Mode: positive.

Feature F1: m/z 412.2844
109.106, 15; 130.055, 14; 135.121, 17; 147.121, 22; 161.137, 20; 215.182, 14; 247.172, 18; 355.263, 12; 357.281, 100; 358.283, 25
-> Ion formula probably C26H38NO3+. The call may need more than this one scan. Confidence 0.62. Retention 6.3 min.
Peaks: m/z 215.182 C16H23+ | m/z 247.172 C16H23O2+ | m/z 355.263 C24H35O2+ | m/z 357.281 C24H37O2+

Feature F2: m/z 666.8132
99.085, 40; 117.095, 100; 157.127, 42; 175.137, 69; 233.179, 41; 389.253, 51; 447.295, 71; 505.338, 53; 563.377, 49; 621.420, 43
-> Reads as inorganic or metal-containing ion. This scan alone may not settle the call. Confidence 0.71. Retention 10.1 min.

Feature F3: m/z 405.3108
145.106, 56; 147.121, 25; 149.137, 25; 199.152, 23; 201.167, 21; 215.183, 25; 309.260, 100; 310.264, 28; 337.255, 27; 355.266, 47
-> Ion formula probably C27H42NaO+. This ion alone may not settle the call. Some main peaks are unassigned, so the spectrum may be mixed. Retention 6.8 min.

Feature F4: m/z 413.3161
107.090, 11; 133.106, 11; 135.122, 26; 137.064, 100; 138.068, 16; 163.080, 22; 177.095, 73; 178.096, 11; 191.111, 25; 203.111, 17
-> No formula scored well. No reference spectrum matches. Retention 7.0 min.

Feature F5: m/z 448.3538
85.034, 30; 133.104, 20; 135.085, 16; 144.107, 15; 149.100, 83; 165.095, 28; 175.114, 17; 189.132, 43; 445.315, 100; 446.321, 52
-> No formula scored well. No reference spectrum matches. Retention 6.7 min.

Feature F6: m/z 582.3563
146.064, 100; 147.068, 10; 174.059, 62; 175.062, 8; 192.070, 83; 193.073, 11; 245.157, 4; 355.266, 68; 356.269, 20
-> Ion formula probably C30H50N3O6S+. The selected precursor is its M+2 isotope peak. Confidence 0.55. Retention 6.3 min.

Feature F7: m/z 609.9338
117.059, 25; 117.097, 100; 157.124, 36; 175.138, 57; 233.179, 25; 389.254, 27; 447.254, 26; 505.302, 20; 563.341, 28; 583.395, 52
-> Low-mass fragments fit 157.124 C9H17O2+. No formula scored well. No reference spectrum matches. Retention 8.1 min.

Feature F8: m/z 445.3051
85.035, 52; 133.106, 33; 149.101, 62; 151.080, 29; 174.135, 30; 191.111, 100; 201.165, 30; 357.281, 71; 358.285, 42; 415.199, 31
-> Low-mass fragments fit 174.135 C6H16N5O+. No formula scored well. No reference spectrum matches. Retention 6.2 min.

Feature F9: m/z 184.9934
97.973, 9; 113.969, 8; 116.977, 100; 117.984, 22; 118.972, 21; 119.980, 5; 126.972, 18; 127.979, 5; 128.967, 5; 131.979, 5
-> Reads as inorganic or metal-containing ion. Confidence 0.80. Retention 12.4 min.

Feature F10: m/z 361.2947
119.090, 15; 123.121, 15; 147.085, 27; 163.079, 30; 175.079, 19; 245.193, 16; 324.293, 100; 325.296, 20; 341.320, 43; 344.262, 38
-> No formula scored well. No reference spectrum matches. Retention 5.2 min.

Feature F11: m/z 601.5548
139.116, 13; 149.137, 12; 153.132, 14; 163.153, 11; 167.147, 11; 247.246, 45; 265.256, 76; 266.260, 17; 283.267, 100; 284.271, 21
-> Tentative formulas, best first: C40H73O3+ (score 0.22, explains 46%). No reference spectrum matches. Retention 7.3 min.

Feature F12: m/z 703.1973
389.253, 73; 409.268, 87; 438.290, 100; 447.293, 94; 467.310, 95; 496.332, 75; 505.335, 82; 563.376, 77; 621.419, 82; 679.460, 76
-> No formula scored well. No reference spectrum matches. Retention 11.4 min.

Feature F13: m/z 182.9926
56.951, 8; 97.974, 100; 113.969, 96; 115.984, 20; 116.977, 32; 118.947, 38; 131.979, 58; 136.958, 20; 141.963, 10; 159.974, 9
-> Reads as inorganic or metal-containing ion. Confidence 0.80. Retention 12.5 min.

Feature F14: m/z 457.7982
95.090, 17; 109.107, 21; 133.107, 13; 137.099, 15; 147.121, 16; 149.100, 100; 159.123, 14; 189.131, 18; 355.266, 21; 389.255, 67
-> No formula scored well. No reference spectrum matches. Retention 5.1 min.

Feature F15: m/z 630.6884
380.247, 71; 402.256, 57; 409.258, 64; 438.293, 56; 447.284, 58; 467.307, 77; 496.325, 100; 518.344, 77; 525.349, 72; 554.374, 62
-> Reads as inorganic or metal-containing ion. This scan alone may not settle the call. Confidence 0.76. Retention 11.6 min.

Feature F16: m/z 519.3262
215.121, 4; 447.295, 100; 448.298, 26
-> Tentative formulas, best first: C30H48O5P+ (score 0.14, explains 96%). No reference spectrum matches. Retention 5.2 min.

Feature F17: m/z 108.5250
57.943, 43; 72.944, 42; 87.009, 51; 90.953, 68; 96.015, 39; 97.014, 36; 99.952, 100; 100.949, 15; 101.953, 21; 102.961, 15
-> Reads as inorganic or metal-containing ion. Confidence 0.80. Retention 12.4 min.

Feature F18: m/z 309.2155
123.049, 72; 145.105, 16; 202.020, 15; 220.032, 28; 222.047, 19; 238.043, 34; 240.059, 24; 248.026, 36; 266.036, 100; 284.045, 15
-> Reads as calcium adduct ion (CaC11H33N4O3+). Confidence 0.54. Retention 6.4 min.

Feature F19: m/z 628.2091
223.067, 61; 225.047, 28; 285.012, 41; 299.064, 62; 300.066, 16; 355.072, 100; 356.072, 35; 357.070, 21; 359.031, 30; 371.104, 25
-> Reads as siloxane background ion. Confidence 0.95. Retention 9.1 min.

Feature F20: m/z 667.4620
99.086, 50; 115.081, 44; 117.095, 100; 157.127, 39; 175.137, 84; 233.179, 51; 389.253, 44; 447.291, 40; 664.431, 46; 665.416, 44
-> No formula scored well. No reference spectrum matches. Retention 9.1 min.

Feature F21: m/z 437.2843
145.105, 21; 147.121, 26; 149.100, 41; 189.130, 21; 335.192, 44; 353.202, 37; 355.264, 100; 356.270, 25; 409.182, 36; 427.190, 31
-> Ion formula probably C27H42KO2+. This ion alone may not settle the call. Some main peaks are unassigned, so the spectrum may be mixed. Retention 5.5 min.

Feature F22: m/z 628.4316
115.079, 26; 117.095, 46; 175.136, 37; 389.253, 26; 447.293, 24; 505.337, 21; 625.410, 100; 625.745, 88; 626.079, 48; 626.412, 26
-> Reads as siloxane background ion. This scan alone may not settle the call. Confidence 0.93. Retention 8.8 min.

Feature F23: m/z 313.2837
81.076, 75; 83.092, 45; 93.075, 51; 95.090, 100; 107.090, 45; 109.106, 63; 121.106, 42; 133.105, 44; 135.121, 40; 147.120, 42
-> Ion formula probably C18H37N2O2+. This scan alone may not settle the call. Some main peaks are unassigned, so the spectrum may be mixed. Retention 7.8 min.

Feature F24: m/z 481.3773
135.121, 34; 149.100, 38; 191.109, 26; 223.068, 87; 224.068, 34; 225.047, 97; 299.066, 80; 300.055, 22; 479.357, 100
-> Reads as siloxane background ion. This scan alone may not settle the call. Confidence 0.93. Retention 7.9 min.

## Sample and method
Source: Mus musculus
Acquired on: impact
This injection: latitude and longitude as deposited: 32.84 N, 117.26 W; infection phase: post; material: feces; time: day 21 post-infection; method: LC-MS C18 positive ESI, maXis Impact; treatment: Trypanosoma cruzi infection (CL+Luc); health: Chagas disease (infected); extract: 50% methanol
Tags: Chagas, fecal, Trypanosoma cruzi
